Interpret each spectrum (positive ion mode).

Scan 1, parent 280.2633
over 10%: 280.263 [C18H34NO+ precursor]; 263.236 [C18H31O+ (loss of NH3)]; 245.226 [C18H29+ (loss of H2O + NH3)]; 175.148; 111.117 [C8H15+]; 109.101 [C8H13+]; 107.085 [C8H11+]; 105.070 [C8H9+]; 97.101 [C7H13+]; 95.085 [C7H11+]; 91.054 [C7H7+]; 83.086 [C6H11+]; 81.070 [C6H9+]; 79.054 [C6H7+]; 69.070 [C5H9+]; 67.054 [C5H7+]; 57.070 [C4H9+]; 55.055 [C4H7+].
-> Composition C18H34NO+; not identified further. Elutes at 388 s.

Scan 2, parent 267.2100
over 10%: 267.211 [C20H27+ precursor]; 197.132 [C15H17+ (loss of C5H10)]; 183.117 [C14H15+ (loss of C6H12)]; 169.101 [C13H13+ (loss of C7H14)]; 141.070 [C11H9+].
-> Best ion formula, uncertain: C20H27+. Another ion of the same compound would help confirm this. Elutes at 395 s.

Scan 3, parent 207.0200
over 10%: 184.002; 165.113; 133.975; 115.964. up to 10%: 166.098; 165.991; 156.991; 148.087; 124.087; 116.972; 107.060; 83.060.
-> No confident formula. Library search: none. Elutes at 712 s.

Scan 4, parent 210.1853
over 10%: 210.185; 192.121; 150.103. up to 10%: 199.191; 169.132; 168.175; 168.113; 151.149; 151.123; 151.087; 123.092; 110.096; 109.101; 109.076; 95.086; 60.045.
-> Best ion formula, uncertain: C13H24NO+. This spectrum alone may not be enough to confirm it. Elutes at 707 s.

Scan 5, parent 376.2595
over 10%: 376.259 [C21H34N3O3+ precursor]; 302.186 [C17H24N3O2+ (loss of C4H10O)]; 57.070 [C4H9+ (piece *C(C)(C)C)]. up to 10%: 358.248 [C21H32N3O2+ (loss of H2O)]; 303.190; 293.185 [C16H25N2O3+ (loss of C5H9N)]; 292.201 [C16H26N3O2+ (piece *Nc1cc(NC(=O)C(C)(C)C)cc(NC(=O)C(C)(C)C)c1)]; 275.175 [C16H23N2O2+ (piece *c1cc(NC(=O)C(C)(C)C)cc(NC(=O)C(C)(C)C)c1)]; 218.128 [C12H16N3O+]; 216.235; 209.128 [C11H17N2O2+].
-> Likely CC(C)(C)C(=O)Nc1cc(NC(=O)C(C)(C)C)cc(NC(=O)C(C)(C)C)c1 (C21H33N3O3, [M+H]+). Class: Benzene and substituted derivatives. Elutes at 321 s.
Candidates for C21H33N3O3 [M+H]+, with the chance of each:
CC(C)(C)C(=O)Nc1cc(NC(=O)C(C)(C)C)cc(NC(=O)C(C)(C)C)c1, p=76%
none of these, p=24%

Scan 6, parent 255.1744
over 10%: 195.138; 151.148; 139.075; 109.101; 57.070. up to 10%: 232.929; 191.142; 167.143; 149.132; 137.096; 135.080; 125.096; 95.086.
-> Best ion formula, uncertain: C18H23O+. This scan alone may not settle the call. Much of the strong signal is not assigned to this ion. Elutes at 286 s.

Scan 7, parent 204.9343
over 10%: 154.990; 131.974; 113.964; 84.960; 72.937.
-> Reads as inorganic or metal-containing ion. Elutes at 730 s.

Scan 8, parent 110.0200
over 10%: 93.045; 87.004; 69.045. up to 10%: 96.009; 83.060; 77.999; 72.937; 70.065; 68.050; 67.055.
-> No confident formula. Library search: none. Elutes at 531 s.

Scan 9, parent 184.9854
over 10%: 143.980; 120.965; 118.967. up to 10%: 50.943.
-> Reads as inorganic or metal-containing ion. Elutes at 634 s.

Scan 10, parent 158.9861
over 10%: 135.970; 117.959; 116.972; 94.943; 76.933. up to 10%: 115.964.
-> Reads as inorganic or metal-containing ion. Elutes at 714 s.

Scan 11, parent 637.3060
over 10%: 637.304 [C33H51O8P2+ precursor]; 581.245; 525.179 [C25H35O8P2+]; 393.086 [C15H23O8P2+]; 337.024 [C11H15O8P2+]; 147.117 [C11H15+]; 91.054 [C7H7+]; 83.049 [C5H7O+]; 57.070 [C4H9+]. up to 10%: 582.243; 469.117 [C21H27O8P2+]; 360.293; 347.127 [C22H19O4+]; 239.047 [C11H12O4P+]; 227.047 [C10H12O4P+]; 167.107 [C10H15O2+]; 159.082.
-> Tentatively CC(C)(C)c1ccc(OP2(=O)OCC3(CO2)COP(=O)(Oc2ccc(C(C)(C)C)cc2C(C)(C)C)OC3)c(C(C)(C)C)c1 (C33H50O8P2, [M+H]+). Elutes at 486 s.
Candidates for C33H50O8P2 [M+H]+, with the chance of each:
CC(C)(C)c1ccc(OP2(=O)OCC3(CO2)COP(=O)(Oc2ccc(C(C)(C)C)cc2C(C)(C)C)OC3)c(C(C)(C)C)c1, p=64%
none of these, p=36%

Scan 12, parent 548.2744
over 10%: 548.269 [C27H44NNaO7P+ precursor]; 506.237; 505.233 [C25H39NaO7P+ (loss of C2H5N)]; 487.220 [C25H37NaO6P+ (loss of C2H7NO)]; 195.003 [C3H9NaO6P+]; 120.966. up to 10%: 407.257; 342.854; 200.850; 176.992 [C3H7NaO5P+]; 97.939; 93.069 [C7H9+]; 79.054 [C6H7+].
-> Likely the lipid LPE 22:6 (C27H44NO7P, [M+Na]+). Elutes at 360 s.

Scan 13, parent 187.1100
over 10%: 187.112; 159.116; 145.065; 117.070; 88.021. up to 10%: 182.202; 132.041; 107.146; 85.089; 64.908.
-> Precursor loses CO to 159.116. Low-mass fragments fit 117.070 C9H9+. No confident formula. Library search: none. Elutes at 364 s.

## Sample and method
Organism: Mus musculus
Mass spectrometer: Q Exactive
Strain: C57BL/6N
Treatment: vehicle (borate-buffered saline)
Method: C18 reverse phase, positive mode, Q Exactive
Social defeat: no (home cage control)
Material: blood plasma
Latitude and longitude as deposited: 40.10 N, 107.25 W
Setting: chronic disruption of rhythms
Time: day 64
Title: ONR Primary - plasma
